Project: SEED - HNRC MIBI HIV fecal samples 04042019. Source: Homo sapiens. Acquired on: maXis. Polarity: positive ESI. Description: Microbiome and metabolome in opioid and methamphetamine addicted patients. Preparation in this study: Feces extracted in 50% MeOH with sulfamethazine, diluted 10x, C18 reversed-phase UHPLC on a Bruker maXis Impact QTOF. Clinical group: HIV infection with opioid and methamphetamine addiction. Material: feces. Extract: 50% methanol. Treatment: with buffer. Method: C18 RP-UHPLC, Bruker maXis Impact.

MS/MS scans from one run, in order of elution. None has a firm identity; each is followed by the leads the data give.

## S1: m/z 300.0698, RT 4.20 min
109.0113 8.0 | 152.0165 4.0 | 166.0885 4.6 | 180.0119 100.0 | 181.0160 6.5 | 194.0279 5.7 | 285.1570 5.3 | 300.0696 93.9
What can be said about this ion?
Tentative composition C16H14NO3S+. (p = 0.74).
Peak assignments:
- 109.0113 C6H5S+
- 180.0119 C8H6NO2S+
- 194.0279 C9H8NO2S+
- 300.0696 precursor

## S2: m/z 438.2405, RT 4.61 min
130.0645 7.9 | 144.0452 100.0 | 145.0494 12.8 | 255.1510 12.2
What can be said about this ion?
Ion C25H32N3O4+, likely [M+H]+ of C25H31N3O4; structure open. (p = 0.75).
Peak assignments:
- 144.0452 C9H6NO+
- 255.1510 C16H19N2O+

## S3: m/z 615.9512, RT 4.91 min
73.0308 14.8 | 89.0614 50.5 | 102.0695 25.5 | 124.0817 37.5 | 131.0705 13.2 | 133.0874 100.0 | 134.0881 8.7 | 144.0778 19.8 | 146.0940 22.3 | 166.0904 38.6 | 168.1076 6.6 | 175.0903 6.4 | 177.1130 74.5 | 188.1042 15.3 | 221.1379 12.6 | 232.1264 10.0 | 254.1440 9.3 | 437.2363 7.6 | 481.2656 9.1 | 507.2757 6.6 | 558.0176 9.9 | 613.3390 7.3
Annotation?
Low-mass fragments fit 133.0874 C6H13O3+, 89.0614 C4H9O2+. Possible markers: 133.0874 (polyethylene glycol unit), 89.0614 (polyethylene glycol unit). No confident formula. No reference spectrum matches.
